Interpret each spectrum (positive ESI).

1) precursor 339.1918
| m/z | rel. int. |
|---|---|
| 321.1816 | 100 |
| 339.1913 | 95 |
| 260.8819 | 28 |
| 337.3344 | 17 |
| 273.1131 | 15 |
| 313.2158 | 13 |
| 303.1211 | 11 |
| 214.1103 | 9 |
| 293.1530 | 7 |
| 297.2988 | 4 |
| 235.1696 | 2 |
Tentative composition C20H28NaO3+. This scan alone may not settle the call. tR 351 s.
Structure candidates for C20H28O3 [M+Na]+, most likely first: CC(C)(O)c1ccc2c(c1)CCC1C(C)(C(=O)O)CCCC21C 0.28; CC(C)c1ccc2c(c1)C(O)CC1C(C)(C(=O)O)CCCC21C 0.05; other 0.67
Peak assignments: 339.1913 precursor; 321.1816 C20H26NaO2+

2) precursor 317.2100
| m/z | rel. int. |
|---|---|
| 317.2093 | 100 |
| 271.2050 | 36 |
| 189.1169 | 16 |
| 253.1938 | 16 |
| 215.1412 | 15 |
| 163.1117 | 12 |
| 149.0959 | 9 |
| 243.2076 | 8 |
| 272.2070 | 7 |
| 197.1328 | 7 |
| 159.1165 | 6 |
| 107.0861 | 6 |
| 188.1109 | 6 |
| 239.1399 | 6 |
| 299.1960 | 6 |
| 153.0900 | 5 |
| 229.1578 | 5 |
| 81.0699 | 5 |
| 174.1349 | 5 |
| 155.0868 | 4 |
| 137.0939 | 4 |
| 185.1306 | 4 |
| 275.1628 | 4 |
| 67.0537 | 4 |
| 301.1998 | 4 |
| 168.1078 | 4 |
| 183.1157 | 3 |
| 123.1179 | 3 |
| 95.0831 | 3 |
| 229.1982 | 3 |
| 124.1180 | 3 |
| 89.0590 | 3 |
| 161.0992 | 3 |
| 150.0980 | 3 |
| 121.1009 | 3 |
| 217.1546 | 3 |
Ion C20H29O3+, likely [M+H]+ of C20H28O3; structure open. tR 352 s.
Peak assignments: 317.2093 precursor; 275.1628 C17H23O3+; 271.2050 C19H27O+; 253.1938 C19H25+; 229.1578 C16H21O+; 197.1328 C15H17+; 183.1157 C14H15+; 163.1117 C11H15O+; 159.1165 C12H15+; 153.0900 C9H13O2+; 149.0959 C10H13O+; 121.1009 C9H13+; 107.0861 C8H11+; 81.0699 C6H9+; 67.0537 C5H7+

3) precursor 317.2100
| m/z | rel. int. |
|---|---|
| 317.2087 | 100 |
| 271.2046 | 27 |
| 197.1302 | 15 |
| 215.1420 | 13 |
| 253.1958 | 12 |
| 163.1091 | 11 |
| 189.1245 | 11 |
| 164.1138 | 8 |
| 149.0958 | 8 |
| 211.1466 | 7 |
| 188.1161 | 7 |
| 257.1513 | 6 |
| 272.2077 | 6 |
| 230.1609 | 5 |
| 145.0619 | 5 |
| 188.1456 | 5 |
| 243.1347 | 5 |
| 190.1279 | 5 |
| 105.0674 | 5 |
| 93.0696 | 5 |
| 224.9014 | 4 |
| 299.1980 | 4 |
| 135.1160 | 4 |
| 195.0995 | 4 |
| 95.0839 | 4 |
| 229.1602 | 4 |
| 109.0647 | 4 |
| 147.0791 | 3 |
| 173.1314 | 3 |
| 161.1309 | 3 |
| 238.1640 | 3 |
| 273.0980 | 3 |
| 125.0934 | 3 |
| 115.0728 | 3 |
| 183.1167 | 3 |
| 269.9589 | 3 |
Composition C20H29O3+; not identified further. tR 353 s.

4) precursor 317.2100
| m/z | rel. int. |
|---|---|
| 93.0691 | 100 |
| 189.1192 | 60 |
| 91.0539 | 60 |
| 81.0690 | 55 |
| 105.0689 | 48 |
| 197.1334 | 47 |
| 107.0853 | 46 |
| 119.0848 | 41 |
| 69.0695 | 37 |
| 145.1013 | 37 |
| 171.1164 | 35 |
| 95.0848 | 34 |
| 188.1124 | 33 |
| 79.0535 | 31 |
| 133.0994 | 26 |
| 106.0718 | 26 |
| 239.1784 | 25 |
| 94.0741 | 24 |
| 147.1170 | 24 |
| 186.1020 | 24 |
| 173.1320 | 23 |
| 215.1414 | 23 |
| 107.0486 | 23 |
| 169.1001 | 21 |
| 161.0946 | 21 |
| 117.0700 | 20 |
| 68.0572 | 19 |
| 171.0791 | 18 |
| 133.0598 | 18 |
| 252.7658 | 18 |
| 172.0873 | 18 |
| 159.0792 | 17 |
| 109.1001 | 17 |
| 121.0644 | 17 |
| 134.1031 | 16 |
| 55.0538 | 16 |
Ion C20H29O3+, likely [M+H]+ of C20H28O3; structure open. tR 353 s.
Peak assignments: 239.1784 C18H23+; 215.1414 C15H19O+; 197.1334 C15H17+; 173.1320 C13H17+; 172.0873 C12H12O+•; 171.1164 C13H15+; 169.1001 C13H13+; 159.0792 C11H11O+; 147.1170 C11H15+; 145.1013 C11H13+; 121.0644 C8H9O+; 119.0848 C9H11+; 117.0700 C9H9+; 109.1001 C8H13+; 107.0853 C8H11+; 107.0486 C7H7O+; 105.0689 C8H9+; 95.0848 C7H11+; 93.0691 C7H9+; 91.0539 C7H7+; 81.0690 C6H9+; 79.0535 C6H7+; 69.0695 C5H9+; 55.0538 C4H7+

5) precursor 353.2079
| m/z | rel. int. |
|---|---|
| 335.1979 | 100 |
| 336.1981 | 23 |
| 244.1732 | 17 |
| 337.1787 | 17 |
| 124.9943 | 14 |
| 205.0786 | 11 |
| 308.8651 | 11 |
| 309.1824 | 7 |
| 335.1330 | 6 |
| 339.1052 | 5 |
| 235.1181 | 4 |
Losses from the precursor: H2O to 335.1979. Candidate ion formulas, none certain: C16H34O6P+ (score 0.88, explains 44%). Top candidate: [M+H]+ of C16H33O6P. Under C16H34O6P+: assigned ions: 337.1787 C15H30O6P+, 335.1979 C16H32O5P+, 309.1824 C14H30O5P+. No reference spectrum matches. tR 354 s.

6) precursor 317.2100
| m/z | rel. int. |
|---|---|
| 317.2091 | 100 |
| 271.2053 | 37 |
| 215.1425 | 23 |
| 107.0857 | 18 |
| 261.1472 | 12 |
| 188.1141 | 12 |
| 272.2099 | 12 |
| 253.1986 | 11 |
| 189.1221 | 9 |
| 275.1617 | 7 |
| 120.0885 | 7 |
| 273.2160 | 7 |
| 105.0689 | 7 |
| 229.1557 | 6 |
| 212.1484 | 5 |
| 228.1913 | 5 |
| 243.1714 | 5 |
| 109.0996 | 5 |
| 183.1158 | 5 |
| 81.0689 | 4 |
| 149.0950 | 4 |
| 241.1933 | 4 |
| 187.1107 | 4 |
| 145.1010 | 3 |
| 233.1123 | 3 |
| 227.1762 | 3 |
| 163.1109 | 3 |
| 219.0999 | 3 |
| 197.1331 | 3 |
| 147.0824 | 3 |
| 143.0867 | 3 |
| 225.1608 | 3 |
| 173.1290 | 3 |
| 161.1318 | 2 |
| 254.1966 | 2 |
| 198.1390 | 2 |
Ion C20H29O3+, likely [M+H]+ of C20H28O3; structure open. Likely class: Prenol lipids. tR 355 s.
Structure candidates, most likely first: CC(C)C1(O)C=C2C(=O)CC3C(C)(C(=O)O)CCCC3(C)C2CC1 as [M+H-H2O]+ 0.13; 7-oxo-13-epi-pimara-8,15-dien-18-oic acid, C=CC1(C)CCC2=C(C1)C(=O)CC1C(C)(C(=O)O)CCCC21C as [M+H]+ 0.04; other 0.83
Peak assignments: 317.2091 precursor; 271.2053 C19H27O+; 261.1472 C16H21O3+; 241.1933 C18H25+; 219.0999 C13H15O3+; 215.1425 C15H19O+; 197.1331 C15H17+; 187.1107 C13H15O+; 183.1158 C14H15+; 163.1109 C11H15O+; 161.1318 C12H17+; 149.0950 C10H13O+; 145.1010 C11H13+; 107.0857 C8H11+; 105.0689 C8H9+; 81.0689 C6H9+

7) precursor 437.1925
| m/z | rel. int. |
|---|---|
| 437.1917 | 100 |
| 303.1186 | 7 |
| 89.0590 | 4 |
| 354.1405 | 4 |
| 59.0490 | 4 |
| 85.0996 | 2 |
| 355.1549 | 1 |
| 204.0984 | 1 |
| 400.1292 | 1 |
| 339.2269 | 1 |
Tentative composition C24H30NaO6+. tR 355 s.
Structure candidates for C24H30O6 [M+Na]+, most likely first: Dimethyldibenzylidene sorbitol, Cc1ccc(C2OC3COC(c4ccc(C)c(C)c4)OC3C(C(O)CO)O2)cc1C 0.23; CCc1ccc(C2OC3COC(c4ccc(CC)cc4)OC3C(C(O)CO)O2)cc1 0.06; other 0.71
Peak assignments: 437.1917 precursor; 355.1549 C21H23O5+; 303.1186 C15H20NaO5+; 59.0490 C3H7O+

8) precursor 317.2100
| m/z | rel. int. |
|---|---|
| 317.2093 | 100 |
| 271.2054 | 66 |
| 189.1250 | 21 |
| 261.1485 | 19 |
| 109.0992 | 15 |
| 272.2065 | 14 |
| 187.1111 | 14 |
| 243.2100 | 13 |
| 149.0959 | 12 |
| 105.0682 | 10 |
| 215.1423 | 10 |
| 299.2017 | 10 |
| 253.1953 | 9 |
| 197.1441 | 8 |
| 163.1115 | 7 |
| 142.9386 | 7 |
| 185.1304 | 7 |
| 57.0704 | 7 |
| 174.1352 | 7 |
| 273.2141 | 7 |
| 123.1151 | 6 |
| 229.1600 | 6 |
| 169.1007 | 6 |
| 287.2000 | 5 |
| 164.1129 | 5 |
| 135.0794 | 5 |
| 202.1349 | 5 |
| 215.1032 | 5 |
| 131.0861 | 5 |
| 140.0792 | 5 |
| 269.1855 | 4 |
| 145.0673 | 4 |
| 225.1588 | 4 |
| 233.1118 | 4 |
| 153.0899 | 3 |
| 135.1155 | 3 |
Ion C20H29O3+, likely [M+H]+ of C20H28O3; structure open. tR 357 s.
Peak assignments: 317.2093 precursor; 299.2017 C20H27O2+; 287.2000 C19H27O2+; 271.2054 C19H27O+; 261.1485 C16H21O3+; 253.1953 C19H25+; 243.2100 C18H27+; 215.1423 C15H19O+; 187.1111 C13H15O+; 169.1007 C13H13+; 163.1115 C11H15O+; 153.0899 C9H13O2+; 149.0959 C10H13O+; 135.0794 C9H11O+; 131.0861 C10H11+; 57.0704 C4H9+

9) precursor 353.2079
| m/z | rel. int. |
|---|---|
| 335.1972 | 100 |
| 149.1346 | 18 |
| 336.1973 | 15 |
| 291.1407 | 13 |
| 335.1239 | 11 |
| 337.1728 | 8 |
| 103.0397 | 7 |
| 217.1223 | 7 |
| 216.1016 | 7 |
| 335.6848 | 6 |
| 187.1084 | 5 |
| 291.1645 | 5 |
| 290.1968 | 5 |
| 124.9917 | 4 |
Losses from the precursor: H2O to 335.1972. By mass alone: 103.0397 C4H7O3+. Candidate ion formulas, none certain: C18H29N2O5+ (score 0.30, explains 42%). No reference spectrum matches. tR 360 s.

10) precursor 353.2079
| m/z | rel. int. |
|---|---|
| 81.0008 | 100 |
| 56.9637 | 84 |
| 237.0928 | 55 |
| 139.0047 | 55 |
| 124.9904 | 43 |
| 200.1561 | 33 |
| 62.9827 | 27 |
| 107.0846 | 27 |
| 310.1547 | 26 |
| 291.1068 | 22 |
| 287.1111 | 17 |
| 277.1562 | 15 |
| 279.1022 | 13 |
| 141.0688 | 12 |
By mass alone: 141.0688 C11H9+, 107.0846 C8H11+. No formula scored well. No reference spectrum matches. tR 361 s.

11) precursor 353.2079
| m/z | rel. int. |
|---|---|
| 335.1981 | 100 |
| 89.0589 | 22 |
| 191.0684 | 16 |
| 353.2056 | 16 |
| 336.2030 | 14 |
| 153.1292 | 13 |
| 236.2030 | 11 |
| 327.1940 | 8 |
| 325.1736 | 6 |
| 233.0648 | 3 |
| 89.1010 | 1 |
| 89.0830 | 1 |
Tentative composition C21H30NaO3+. tR 362 s.
Peak assignments: 353.2056 precursor; 335.1981 C21H28NaO2+; 191.0684 C9H12NaO3+

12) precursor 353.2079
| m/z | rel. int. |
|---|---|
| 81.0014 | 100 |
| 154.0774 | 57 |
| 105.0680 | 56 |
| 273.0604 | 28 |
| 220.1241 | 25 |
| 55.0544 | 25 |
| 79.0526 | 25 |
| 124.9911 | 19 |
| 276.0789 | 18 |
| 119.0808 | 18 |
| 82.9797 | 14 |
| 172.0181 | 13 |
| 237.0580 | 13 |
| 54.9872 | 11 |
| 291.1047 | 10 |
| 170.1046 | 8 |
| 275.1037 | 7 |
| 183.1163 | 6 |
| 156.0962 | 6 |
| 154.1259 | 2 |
By mass alone: 119.0808 C4H11N2O2+, 55.0544 C4H7+. No formula scored well. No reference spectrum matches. tR 363 s.

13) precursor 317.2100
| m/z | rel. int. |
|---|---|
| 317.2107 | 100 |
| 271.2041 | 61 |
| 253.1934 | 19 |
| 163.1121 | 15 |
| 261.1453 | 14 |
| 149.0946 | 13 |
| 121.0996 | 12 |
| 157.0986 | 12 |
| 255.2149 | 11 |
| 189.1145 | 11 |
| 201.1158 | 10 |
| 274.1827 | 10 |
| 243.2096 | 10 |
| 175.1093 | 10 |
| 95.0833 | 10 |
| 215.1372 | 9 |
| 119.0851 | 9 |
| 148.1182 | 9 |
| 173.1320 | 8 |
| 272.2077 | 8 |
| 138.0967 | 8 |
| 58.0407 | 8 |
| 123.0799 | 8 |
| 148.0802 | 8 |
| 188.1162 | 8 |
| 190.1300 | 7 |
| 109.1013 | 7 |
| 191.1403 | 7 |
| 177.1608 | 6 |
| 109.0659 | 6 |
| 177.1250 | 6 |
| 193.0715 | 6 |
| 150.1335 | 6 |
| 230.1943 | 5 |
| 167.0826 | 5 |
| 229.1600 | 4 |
Ion C20H29O3+, likely [M+H]+ of C20H28O3; structure open. tR 364 s.

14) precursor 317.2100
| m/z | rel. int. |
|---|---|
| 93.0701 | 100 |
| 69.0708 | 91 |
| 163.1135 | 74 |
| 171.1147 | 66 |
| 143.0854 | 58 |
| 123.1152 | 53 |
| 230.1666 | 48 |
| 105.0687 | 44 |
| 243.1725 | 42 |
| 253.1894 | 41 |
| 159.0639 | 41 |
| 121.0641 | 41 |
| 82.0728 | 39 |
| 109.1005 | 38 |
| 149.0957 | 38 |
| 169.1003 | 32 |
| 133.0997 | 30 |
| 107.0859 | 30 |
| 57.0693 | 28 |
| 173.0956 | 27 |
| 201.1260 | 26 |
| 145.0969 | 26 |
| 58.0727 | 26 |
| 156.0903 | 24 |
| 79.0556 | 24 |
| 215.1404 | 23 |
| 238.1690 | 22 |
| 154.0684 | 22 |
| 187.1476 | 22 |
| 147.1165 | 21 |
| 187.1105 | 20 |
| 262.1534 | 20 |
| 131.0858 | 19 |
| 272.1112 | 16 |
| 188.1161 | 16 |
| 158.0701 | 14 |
Ion C20H29O3+, likely [M+H]+ of C20H28O3; structure open. tR 364 s.
Peak assignments: 243.1725 C17H23O+; 230.1666 C16H22O+•; 201.1260 C14H17O+; 187.1476 C14H19+; 187.1105 C13H15O+; 173.0956 C12H13O+; 169.1003 C13H13+; 149.0957 C10H13O+; 147.1165 C11H15+; 143.0854 C11H11+; 131.0858 C10H11+; 121.0641 C8H9O+; 109.1005 C8H13+; 107.0859 C8H11+; 105.0687 C8H9+; 93.0701 C7H9+; 69.0708 C5H9+; 57.0693 C4H9+

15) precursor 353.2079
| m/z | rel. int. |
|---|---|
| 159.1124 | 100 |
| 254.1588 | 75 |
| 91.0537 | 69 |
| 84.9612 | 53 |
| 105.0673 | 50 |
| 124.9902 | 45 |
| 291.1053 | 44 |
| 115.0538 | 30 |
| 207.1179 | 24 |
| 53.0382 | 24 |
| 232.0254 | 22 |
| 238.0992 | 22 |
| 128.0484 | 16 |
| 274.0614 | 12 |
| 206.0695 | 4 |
By mass alone: 115.0538 C9H7+, 91.0537 C7H7+, 53.0382 C4H5+. Often a marker: 91.0537 (benzyl or tropylium); isomers are possible. No formula scored well. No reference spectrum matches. tR 365 s.

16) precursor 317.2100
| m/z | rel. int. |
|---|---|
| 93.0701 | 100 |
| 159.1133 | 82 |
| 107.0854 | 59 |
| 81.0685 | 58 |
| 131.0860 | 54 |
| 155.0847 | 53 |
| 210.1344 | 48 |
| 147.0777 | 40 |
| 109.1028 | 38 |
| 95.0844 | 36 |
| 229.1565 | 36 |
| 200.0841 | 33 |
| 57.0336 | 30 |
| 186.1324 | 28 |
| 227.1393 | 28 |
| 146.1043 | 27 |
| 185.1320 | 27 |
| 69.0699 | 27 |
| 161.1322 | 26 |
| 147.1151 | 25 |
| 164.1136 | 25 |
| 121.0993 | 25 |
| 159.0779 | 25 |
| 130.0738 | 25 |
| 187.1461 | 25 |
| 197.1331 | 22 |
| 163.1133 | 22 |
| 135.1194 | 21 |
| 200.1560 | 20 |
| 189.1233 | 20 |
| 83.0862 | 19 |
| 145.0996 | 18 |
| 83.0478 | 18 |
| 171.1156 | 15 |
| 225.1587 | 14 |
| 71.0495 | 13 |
Composition C20H29O3+; not identified further. tR 365 s.

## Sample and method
Sample origin: Tolypocladium inflatum
Instrument: 6545 Q-TOF LC/MS
Preparation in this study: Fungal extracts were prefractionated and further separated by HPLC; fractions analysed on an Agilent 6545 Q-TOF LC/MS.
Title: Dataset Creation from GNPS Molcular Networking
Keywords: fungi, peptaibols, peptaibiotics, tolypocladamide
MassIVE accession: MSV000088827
